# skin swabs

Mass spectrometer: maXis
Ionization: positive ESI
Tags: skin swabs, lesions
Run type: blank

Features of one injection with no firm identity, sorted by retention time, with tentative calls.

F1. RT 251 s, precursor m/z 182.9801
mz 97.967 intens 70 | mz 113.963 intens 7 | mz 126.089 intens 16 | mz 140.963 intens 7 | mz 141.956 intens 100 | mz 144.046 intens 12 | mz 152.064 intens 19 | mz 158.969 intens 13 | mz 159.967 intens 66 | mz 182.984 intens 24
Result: Reads as inorganic or metal-containing ion. (p = 0.80)

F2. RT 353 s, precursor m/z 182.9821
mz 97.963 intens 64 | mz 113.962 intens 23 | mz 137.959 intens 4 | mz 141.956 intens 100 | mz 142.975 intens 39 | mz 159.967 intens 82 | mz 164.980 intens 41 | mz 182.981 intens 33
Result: Reads as inorganic or metal-containing ion. A better scan would help confirm this. (p = 0.68)

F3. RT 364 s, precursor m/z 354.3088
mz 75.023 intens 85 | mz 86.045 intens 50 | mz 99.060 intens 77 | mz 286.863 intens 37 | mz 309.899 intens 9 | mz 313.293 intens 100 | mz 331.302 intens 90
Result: Best ion formula, uncertain: C23H41NNa+. Another ion of the same compound would help confirm this. Much of the strong signal is not assigned to this ion.
